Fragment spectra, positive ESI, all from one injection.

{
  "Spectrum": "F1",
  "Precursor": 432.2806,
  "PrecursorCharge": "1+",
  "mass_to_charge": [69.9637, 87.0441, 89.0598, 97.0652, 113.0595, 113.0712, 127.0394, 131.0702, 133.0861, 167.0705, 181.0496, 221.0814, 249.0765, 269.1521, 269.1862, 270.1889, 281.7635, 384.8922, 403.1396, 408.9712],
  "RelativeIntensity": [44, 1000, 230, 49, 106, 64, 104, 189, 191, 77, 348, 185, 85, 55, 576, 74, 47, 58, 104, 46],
  "label": ["", "C4H7O2+", "C4H9O2+", "C6H9O+", "C6H9O2+", "", "C6H7O3+", "C6H11O3+", "C6H13O3+", "C9H11O3+", "C9H9O4+", "C12H13O4+", "", "", "", "", "", "", "", ""]
}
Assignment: Tentatively Nonaethylene glycol, OCCOCCOCCOCCOCCOCCOCCOCCOCCO (C18H38O10, [M+NH4]+). RT = 139 s.
Structure candidates for C18H38O10 [M+NH4]+, most likely first: Nonaethylene glycol, OCCOCCOCCOCCOCCOCCOCCOCCOCCO, p=57%; something else, p=43%

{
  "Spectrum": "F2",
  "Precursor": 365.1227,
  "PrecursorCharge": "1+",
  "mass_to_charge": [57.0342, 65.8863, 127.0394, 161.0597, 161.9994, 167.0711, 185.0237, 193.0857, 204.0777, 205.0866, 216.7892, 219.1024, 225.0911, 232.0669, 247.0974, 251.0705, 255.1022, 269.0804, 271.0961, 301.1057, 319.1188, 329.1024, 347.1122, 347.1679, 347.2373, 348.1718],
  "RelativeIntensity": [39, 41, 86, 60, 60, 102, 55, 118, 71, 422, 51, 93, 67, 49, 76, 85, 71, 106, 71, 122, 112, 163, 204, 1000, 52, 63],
  "label": ["", "", "C6H7O3+", "C10H9O2+", "", "C9H11O3+", "", "C11H13O3+", "", "C12H13O3+", "", "C13H15O3+", "C15H13O2+", "", "C14H15O4+", "C16H11O3+", "C16H15O3+", "C16H13O4+ loss of C2H8O4", "C16H15O4+ loss of C2H6O4", "", "C17H19O6+ loss of CH2O2", "C18H17O6+ loss of 2 H2O", "C18H19O7+ loss of H2O", "", "", ""]
}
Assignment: Best ion formula, uncertain: C18H21O8+. RT = 139 s

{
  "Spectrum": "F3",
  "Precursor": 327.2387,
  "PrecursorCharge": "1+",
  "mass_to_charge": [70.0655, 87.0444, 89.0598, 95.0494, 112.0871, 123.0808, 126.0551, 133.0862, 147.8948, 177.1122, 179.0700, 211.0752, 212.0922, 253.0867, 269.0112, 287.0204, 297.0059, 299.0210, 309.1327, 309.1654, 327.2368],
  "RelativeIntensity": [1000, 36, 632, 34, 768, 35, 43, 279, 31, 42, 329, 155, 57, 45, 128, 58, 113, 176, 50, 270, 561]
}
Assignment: Fragments with one fitting formula: 112.0871 C5H10N3+, 89.0598 C4H9O2+, 70.0655 C4H8N+. Possible markers: 89.0598 (polyethylene glycol unit), 70.0655 (proline immonium). RT = 139 s

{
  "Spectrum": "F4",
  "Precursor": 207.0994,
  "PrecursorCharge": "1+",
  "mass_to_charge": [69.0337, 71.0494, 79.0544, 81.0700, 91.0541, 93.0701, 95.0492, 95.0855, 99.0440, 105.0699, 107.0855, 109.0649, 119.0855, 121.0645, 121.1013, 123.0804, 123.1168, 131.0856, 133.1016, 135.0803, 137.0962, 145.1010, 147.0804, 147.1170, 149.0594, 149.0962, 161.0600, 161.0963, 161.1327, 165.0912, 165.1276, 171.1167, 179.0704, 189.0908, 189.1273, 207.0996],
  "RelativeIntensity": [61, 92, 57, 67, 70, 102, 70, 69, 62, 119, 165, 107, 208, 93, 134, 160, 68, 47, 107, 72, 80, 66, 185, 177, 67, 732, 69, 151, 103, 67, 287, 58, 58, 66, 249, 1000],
  "label": ["C4H5O+", "C4H7O+", "C6H7+", "C6H9+", "C7H7+", "C7H9+", "C6H7O+", "C7H11+", "C5H7O2+", "C8H9+", "C8H11+", "C7H9O+ loss of C3H7NaO2", "C9H11+ loss of CH5NaO3", "C8H9O+ loss of C2H7NaO2", "C9H13+ loss of CH3NaO3", "C8H11O+ loss of C2H5NaO2", "C9H15+ loss of CHNaO3", "C10H11+ loss of H5NaO3", "C10H13+ loss of H3NaO3", "C9H11O+ loss of CH5NaO2", "C9H13O+ loss of CH3NaO2", "", "C10H11O+ loss of H5NaO2", "", "", "C10H13O+ loss of H3NaO2", "", "", "", "C10H13O2+ loss of H3NaO", "", "", "", "", "", "precursor"]
}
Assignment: Best ion formula, uncertain: C10H16NaO3+. RT = 140 s

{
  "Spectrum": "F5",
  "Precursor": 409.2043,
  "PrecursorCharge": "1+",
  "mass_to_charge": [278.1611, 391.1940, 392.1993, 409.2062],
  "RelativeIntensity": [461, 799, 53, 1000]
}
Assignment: Mass differences fit H2O to 391.1940. RT = 141 s

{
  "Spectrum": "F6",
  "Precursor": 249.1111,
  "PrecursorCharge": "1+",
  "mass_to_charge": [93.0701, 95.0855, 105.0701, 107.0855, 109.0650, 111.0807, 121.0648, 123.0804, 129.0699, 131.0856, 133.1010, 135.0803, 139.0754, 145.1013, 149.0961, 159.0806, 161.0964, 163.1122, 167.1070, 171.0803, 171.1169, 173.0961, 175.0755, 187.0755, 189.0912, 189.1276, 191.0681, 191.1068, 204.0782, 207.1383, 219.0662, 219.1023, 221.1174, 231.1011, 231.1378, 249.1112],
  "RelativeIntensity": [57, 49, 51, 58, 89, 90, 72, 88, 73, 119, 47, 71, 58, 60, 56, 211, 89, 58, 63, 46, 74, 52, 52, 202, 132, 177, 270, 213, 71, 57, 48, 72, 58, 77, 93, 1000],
  "label": ["C7H9+", "C7H11+", "C8H9+", "C8H11+", "C7H9O+", "C7H11O+", "C8H9O+", "C8H11O+", "C10H9+", "C10H11+", "C10H13+", "C9H11O+", "C8H11O2+", "C11H13+", "C10H13O+", "C11H11O+ loss of C3H6O3", "C11H13O+ loss of C3H4O3", "C11H15O+ loss of C3H2O3", "C10H15O2+ loss of C4H2O2", "C12H11O+ loss of C2H6O3", "C13H15+ loss of CH2O4", "C12H13O+ loss of C2H4O3", "C11H11O2+ loss of C3H6O2", "C12H11O2+ loss of C2H6O2", "C12H13O2+ loss of C2H4O2", "", "", "C12H15O2+ loss of C2H2O2", "C12H12O3+•", "", "C12H11O4+ loss of C2H6", "C13H15O3+ loss of CH2O", "C13H17O3+ loss of CO", "C14H15O3+ loss of H2O", "", "precursor"]
}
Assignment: The ion is C14H17O4+. RT = 142 s

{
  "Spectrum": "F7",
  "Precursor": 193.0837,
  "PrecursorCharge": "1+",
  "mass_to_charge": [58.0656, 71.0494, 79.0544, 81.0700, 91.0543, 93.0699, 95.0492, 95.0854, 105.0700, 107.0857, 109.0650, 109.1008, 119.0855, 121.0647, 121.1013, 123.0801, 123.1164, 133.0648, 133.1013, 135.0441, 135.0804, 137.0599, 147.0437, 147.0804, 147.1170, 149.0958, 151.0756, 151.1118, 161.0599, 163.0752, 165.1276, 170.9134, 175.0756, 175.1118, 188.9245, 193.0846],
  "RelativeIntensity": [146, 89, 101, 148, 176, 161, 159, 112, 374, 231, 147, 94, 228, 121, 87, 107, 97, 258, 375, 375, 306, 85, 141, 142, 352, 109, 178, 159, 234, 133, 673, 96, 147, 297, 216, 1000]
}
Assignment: Best ion formula, uncertain: C9H14NaO3+. RT = 143 s

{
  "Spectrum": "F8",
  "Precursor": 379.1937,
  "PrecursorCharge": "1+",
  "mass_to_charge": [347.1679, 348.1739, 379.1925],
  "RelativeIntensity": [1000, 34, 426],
  "label": ["C21H20FN4+ loss of CH4O", "", "precursor"]
}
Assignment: Best ion formula, uncertain: C22H24FN4O+. RT = 143 s

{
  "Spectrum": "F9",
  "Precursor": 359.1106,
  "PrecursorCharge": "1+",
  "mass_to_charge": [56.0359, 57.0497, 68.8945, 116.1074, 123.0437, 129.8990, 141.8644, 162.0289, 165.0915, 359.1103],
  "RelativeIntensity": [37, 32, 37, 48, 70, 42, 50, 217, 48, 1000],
  "label": ["", "", "", "", "C7H7O2+", "", "", "C7H7NaO3+•", "C10H13O2+", "precursor"]
}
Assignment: Best ion formula, uncertain: C17H20NaO7+. This scan alone may not settle the call. RT = 144 s

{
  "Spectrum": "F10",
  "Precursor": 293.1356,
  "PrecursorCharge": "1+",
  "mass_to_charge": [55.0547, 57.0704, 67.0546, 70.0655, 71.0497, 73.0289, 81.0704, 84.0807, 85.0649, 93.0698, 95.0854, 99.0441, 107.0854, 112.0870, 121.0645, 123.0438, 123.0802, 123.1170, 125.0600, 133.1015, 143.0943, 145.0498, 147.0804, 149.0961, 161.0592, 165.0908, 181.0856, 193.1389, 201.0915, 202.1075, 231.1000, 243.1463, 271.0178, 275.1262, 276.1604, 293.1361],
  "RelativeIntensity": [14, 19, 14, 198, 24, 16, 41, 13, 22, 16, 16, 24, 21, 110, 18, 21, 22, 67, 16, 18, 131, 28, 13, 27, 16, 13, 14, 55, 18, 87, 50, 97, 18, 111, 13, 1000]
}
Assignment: Mass differences fit H2O to 275.1262. Candidate ion formulas, none certain: C12H17N6O3+ (78% of fragment height). Top candidate: [M+H]+ of C12H16N6O3. Under C12H17N6O3+: fragments: 275.1262 C12H15N6O2+, 125.0600 C7H9O2+, 123.0802 C8H11O+, 123.0438 C7H7O2+, 121.0645 C8H9O+, 112.0870 C5H10N3+, 107.0854 C8H11+, 99.0441 C5H7O2+, 95.0854 C7H11+, 93.0698 C7H9+, 85.0649 C5H9O+, 84.0807 C5H10N+, 81.0704 C6H9+, 73.0289 C3H5O2+, 71.0497 C4H7O+, 70.0655 C4H8N+, 67.0546 C5H7+, 57.0704 C4H9+, 55.0547 C4H7+. RT = 145 s

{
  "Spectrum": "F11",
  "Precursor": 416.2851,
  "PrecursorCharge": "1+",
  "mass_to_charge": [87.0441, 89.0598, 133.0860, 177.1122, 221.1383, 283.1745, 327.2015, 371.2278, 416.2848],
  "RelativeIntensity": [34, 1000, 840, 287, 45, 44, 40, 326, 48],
  "label": ["", "C4H9O2+", "C6H13O3+", "C8H17O4+", "C10H21O5+", "C12H27O7+", "C14H31O8+ loss of C4H11NO", "C16H35O9+ loss of C2H7N", "precursor"]
}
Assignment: Ion C18H42NO9+, likely [M+NH4]+ of C18H38O9; structure open. Class: Organooxygen compounds. RT = 148 s.
Structure candidates for C18H38O9 [M+NH4]+, most likely first: 3,6,9,12,15,18,21,24-octaoxahexacosan-1-ol, CCOCCOCCOCCOCCOCCOCCOCCOCCO, p=41%; something else, p=59%

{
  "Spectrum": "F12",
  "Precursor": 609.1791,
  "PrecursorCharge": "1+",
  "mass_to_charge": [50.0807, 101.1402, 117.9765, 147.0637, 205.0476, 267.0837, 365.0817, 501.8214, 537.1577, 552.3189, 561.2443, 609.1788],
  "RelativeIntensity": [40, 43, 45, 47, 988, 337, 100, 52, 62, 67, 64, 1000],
  "label": ["", "", "", "", "C9H10NaO4+", "C11H16NaO6+", "", "", "C23H30NaO13+ loss of C3H4O2", "", "", "precursor"]
}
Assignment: Ion C26H34NaO15+, likely [M+Na]+ of C26H34O15; structure open. Class: Tannins. This scan alone may not settle the call. RT = 149 s.
Structure candidates for C26H34O15 [M+Na]+, most likely first: COc1cc(C(=O)OCC2OC(OC(CO)C(O)c3cc(OC)c(O)c(OC)c3)C(O)C(O)C2O)cc(OC)c1O, p=28%; COc1cc(C(=O)OCC2OC(Oc3c(OC)cc(C(O)C(O)CO)cc3OC)C(O)C(O)C2O)cc(OC)c1O (in silico), p=10%; something else, p=62%

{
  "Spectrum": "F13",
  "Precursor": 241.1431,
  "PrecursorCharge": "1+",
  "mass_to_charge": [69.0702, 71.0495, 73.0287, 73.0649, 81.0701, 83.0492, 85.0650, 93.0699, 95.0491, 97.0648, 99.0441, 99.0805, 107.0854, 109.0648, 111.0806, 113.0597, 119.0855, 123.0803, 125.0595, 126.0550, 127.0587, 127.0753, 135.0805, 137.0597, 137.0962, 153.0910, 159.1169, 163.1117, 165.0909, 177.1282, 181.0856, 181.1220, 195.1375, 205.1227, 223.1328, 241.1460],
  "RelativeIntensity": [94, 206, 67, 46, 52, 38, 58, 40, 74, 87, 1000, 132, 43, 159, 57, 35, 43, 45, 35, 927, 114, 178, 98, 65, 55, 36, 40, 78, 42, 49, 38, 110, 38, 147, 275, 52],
  "label": ["C5H9+", "C4H7O+", "C3H5O2+", "C4H9O+", "C6H9+", "", "C5H9O+", "C7H9+", "C6H7O+", "C6H9O+", "C5H7O2+", "C6H11O+", "C8H11+", "C7H9O+", "C7H11O+", "", "C9H11+", "C8H11O+", "", "", "", "C7H11O2+", "C9H11O+", "C8H9O2+", "C9H13O+", "", "C12H15+ loss of CH6O4", "C11H15O+ loss of C2H6O3", "C10H13O2+ loss of C3H8O2", "C12H17O+ loss of CH2O2 + H2O", "", "C11H17O2+ loss of C2H4O2", "", "C13H17O2+ loss of 2 H2O", "C13H19O3+ loss of H2O", "precursor"]
}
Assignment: The ion is C13H21O4+. This scan alone may not settle the call. RT = 149 s

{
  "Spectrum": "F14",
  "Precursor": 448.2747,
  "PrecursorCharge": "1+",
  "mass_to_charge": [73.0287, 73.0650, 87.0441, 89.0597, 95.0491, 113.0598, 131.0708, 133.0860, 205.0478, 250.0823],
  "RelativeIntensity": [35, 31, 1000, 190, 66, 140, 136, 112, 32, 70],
  "label": ["", "", "C4H7O2+", "C4H9O2+", "C6H7O+", "C6H9O2+", "C6H11O3+", "C6H13O3+", "", ""]
}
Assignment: Best ion formula, uncertain: C18H42NO11+. RT = 150 s

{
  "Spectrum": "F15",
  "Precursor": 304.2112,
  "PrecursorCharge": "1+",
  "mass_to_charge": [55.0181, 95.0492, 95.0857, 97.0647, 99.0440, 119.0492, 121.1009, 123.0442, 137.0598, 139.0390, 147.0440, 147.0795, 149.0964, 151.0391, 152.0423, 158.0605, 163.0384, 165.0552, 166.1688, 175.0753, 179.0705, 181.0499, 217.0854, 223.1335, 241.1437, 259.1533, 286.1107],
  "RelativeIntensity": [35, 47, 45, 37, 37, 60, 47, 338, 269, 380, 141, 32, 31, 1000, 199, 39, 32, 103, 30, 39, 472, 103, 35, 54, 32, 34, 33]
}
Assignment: Not annotated. RT = 150 s

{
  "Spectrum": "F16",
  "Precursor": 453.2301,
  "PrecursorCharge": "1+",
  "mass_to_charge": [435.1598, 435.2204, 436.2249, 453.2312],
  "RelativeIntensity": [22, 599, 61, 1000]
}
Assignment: Mass differences fit H2O to 435.2204. Candidate ion formulas, none certain: C25H30FN4O3+ (64% of fragment height). RT = 151 s

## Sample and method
Instrument: Q Exactive
Sample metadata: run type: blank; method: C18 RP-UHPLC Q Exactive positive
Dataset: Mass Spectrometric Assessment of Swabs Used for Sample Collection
Tags: Swab, metabolomics, GNPS, feces
